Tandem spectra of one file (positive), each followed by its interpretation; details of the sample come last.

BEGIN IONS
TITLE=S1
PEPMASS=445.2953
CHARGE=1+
81.070 12 C6H9+
93.070 10 C7H9+
95.086 11 C7H11+
107.086 13 C8H11+
109.065 5 C7H9O+
109.101 7 C8H13+
111.117 17 C8H15+
121.101 12
123.080 12
123.117 7 C9H15+
127.075 9 C7H11O2+
133.101 8
135.117 5 C10H15+
145.101 6 C11H13+
149.096 39 C10H13O+
149.133 41 C11H17+
150.100 23
173.097 7 C12H13O+
179.107 5 C11H15O2+
191.107 19 C12H15O2+
205.195 23 C15H25+
301.216 100 C20H29O2+
316.262 5
319.228 6 C20H31O3+
332.231 5
338.241 7
364.258 23
396.283 13
END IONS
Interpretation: Likely formula C27H40O5 ([M+H]+, ion C27H41O5+). Estimated probability 0.77. Elutes at 651 s.
Ranked candidates for C27H40O5 [M+H]+: CC(C)CC=CC(C)C1CCC2C(=CC(=O)OC3(C)CCC(O)CC3=O)C(=O)CCC21C: 0.38 | not listed: 0.62

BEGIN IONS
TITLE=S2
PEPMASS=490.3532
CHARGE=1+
81.070 9 C6H9+
95.086 8 C7H11+
107.086 4 C8H11+
109.101 5 C8H13+
111.118 9 C8H15+
121.101 6
123.081 16
145.102 6 C11H13+
149.133 22 C11H17+
159.117 4
177.127 18 C12H17O+
187.093 4
191.107 11 C12H15O2+
203.142 5
205.122 31 C13H17O2+
205.195 15 C15H25+
233.115 4
233.154 10 C15H21O2+
237.149 6 C14H21O3+
265.143 19 C15H21O4+
301.217 100 C20H29O2+
307.190 9
311.149 8
311.225 5
319.228 32
336.325 5
412.710 4
423.287 8
END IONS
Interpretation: Tentative composition C29H48NO5+. Estimated probability 0.60. Elutes at 652 s.

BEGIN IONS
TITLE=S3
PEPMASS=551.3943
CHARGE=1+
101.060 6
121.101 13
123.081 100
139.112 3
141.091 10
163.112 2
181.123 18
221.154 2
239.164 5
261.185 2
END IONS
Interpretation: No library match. Ranked ion formulas (unconfirmed): C32H55O7+ (79% of fragment height). Assuming C32H55O7+: peaks explained: 239.164 C14H23O3+, 181.123 C11H17O2+, 141.091 C8H13O2+, 101.060 C5H9O2+. Elutes at 661 s.

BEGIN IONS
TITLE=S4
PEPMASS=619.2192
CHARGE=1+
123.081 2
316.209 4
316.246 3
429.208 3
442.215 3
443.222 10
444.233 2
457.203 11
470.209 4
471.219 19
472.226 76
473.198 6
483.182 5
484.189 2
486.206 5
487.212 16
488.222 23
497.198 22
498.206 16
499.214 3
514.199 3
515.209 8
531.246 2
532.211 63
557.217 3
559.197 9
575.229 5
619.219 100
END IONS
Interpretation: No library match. Ranked ion formulas (unconfirmed): C35H31N4O7+ (97% of fragment height). Precursor loses C2H4O2 to 559.197. Elutes at 663 s.

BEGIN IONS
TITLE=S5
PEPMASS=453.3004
89.060 100
90.063 19
97.065 6 C6H9O+
119.085 5 C9H11+
121.101 9
123.081 36
133.086 67
134.089 19
137.096 6
141.091 5 C8H13O2+
143.107 4 C8H15O2+
151.097 7 C6H15O4+
177.113 7
178.116 7
195.123 5
201.128 4 C14H17O+
203.144 8 C14H19O+
215.144 14 C15H19O+
221.154 5 C14H21O2+
233.153 10
239.149 61
240.152 39
316.209 4
316.245 5
417.280 6 C29H37O2+ (loss of 2 H2O)
423.290 7 C28H39O3+ (loss of CH2O)
435.289 32 C29H39O3+ (loss of H2O)
453.300 25 C29H41O4+ precursor
END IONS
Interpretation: Tentative composition C29H41O4+. Estimated probability 0.60. Elutes at 667 s.

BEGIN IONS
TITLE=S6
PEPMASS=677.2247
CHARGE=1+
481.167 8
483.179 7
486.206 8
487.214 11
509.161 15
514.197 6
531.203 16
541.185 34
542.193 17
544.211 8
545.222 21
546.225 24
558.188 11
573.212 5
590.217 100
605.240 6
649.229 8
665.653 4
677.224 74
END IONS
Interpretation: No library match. Ranked ion formulas (unconfirmed): C37H41O8S2+ (97% of fragment height). Elutes at 668 s.

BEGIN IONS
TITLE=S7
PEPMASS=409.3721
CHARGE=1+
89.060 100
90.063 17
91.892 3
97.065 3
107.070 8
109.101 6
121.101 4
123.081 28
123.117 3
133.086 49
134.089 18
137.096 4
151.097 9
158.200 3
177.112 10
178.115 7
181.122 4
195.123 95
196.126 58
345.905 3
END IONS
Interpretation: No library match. No confident formula. Low-mass fragments fit 151.097 C6H15O4+, 109.101 C8H13+, 107.070 C4H11O3+, 89.060 C4H9O2+. Often a marker: 89.060 (polyethylene glycol unit); isomers are possible. Elutes at 669 s.

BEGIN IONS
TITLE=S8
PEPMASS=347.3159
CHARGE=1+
85.101 100 C6H13+
89.060 75
107.070 24 C4H11O3+
131.155 6
133.087 6
137.097 7
151.097 13 C6H15O4+
END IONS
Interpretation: [M+H]+ of C20H42O4; a weak lead is 2-[2-(2-tetradecoxyethoxy)ethoxy]ethanol, CCCCCCCCCCCCCCOCCOCCOCCO or something close to it. Estimated probability 0.70. Elutes at 673 s.
Ranked candidates for C20H42O4 [M+H]+: 2-[2-(2-tetradecoxyethoxy)ethoxy]ethanol, CCCCCCCCCCCCCCOCCOCCOCCO: 0.70 | not listed: 0.30

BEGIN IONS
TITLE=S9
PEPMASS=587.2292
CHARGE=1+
123.080 1
439.192 1
440.202 1 C32H26NO+
441.209 1
454.213 1
455.223 9
456.232 1 C33H30NO+
468.196 1 C33H26NO2+
481.204 5
482.211 4 C34H28NO2+
483.219 10 C32H27N4O+
484.227 5 C34H30NO2+
485.199 1
487.214 1 C31H27N4O2+
496.190 3
499.213 2 C32H27N4O2+ (loss of C3H4O3)
500.221 3 C32H28N4O2+•
509.199 1
511.213 18 C33H27N4O2+ (loss of C2H4O3)
513.191 1
527.208 9 C33H27N4O3+ (loss of C2H4O2)
543.240 8 C34H31N4O3+ (loss of CO2)
587.230 100 C35H31N4O5+ precursor
END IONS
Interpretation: Likely formula C35H30N4O5 ([M+H]+, ion C35H31N4O5+). Class: Tetrapyrroles and derivatives. Estimated probability 0.74. Elutes at 677 s.
Ranked candidates for C35H30N4O5 [M+H]+: C=CC1=C(C)c2cc3[nH]c(c(C=CC(=O)O)c3C)c3c4nc(cc5[nH]c(cc1n2)c(C)c5C=C)C(C)=C4C(=O)C3C(=O)OC: 0.44 | not listed: 0.56

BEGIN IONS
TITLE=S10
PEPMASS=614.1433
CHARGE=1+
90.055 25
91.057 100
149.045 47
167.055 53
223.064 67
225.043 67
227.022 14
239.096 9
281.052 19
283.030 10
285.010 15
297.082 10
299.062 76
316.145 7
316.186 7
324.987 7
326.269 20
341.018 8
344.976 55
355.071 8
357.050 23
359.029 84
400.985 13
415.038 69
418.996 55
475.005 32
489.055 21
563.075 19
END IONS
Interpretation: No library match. No confident formula. Low-mass fragments fit 90.055 C3H8NO2+. Elutes at 685 s.

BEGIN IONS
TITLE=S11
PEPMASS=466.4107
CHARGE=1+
85.101 68 C6H13+
89.060 100
90.920 5
91.892 10
97.101 9 C7H13+
99.117 7 C7H15+
103.076 6 C5H11O2+
103.087 6
111.117 9 C8H15+
117.091 8 C6H13O2+
123.081 6
133.086 60
135.850 5
151.097 19 C6H15O4+
191.128 9 C9H19O4+
209.139 7 C9H21O5+
237.918 6
239.148 12
257.237 10
286.905 6
449.385 27 C25H53O6+ (loss of NH3)
END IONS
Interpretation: [M+NH4]+ of C25H52O6; a weak lead is CCCCCCCCCCCCCCCOCCOCCOCCOCCOCCO or something close to it. Estimated probability 0.50. Elutes at 686 s.
Ranked candidates for C25H52O6 [M+NH4]+: CCCCCCCCCCCCCCCOCCOCCOCCOCCOCCO: 0.50 | not listed: 0.50

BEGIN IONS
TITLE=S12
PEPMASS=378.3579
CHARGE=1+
83.086 9 C6H11+
85.101 100 C6H13+
87.081 10 C5H11O+
89.060 24
97.101 12 C7H13+
99.117 11 C7H15+
103.076 55 C5H11O2+
111.117 8 C8H15+
113.133 8 C8H17+
141.164 7 C10H21+
151.096 17 C6H15O4+
179.128 8 C8H19O4+
183.211 8 C13H27+
285.278 15
361.330 12
END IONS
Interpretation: Likely formula C21H44O4 ([M+NH4]+, ion C21H48NO4+). Class: Organooxygen compounds. Estimated probability 0.87. Elutes at 686 s.

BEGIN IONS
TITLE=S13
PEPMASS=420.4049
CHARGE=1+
79.062 5
85.101 100 C6H13+
87.045 31 C4H7O2+
88.087 4
88.913 5
89.060 17
97.101 8 C7H13+
99.117 16 C7H15+
107.070 8 C4H11O3+
111.117 6 C8H15+
113.132 10 C8H17+
117.091 23 C6H13O2+
183.210 11 C13H27+
241.253 17
248.926 5
257.840 6
263.992 5
299.294 19
316.190 5
316.247 11
316.281 11
375.349 23
END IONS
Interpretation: Likely formula C24H50O4 ([M+NH4]+, ion C24H54NO4+). Estimated probability 0.85. Elutes at 706 s.
Ranked candidates for C24H50O4 [M+NH4]+: CCCCCCCCCCCCCOCC(C)OCC(C)OCC(C)OCC (in silico): 0.14 | CCCCCCCCCCCCCCCOCC(C)OCC(C)OCC(C)O (in silico): 0.03 | not listed: 0.83

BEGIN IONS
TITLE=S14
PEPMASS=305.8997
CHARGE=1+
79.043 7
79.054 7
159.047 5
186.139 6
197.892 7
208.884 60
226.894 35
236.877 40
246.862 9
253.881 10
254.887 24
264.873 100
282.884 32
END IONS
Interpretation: Likely inorganic or metal-containing ion. Estimated probability 0.80. Elutes at 783 s.

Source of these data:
Source: Pseudo-nitzschia cuspidata
Acquired on: Q Exactive
Study design: Cultures of the diatom Pseudo-nitzschia cuspidata treated with jasmonic acid were analysed by LC-MS on a Q Exactive, alongside domoic acid and related standards, blanks and QC runs.
Sample metadata: treatment: jasmonic acid; method: Q Exactive
Project: 220420 PcuspJA EnvMetabOrbi
Keywords: Ocean
Accession: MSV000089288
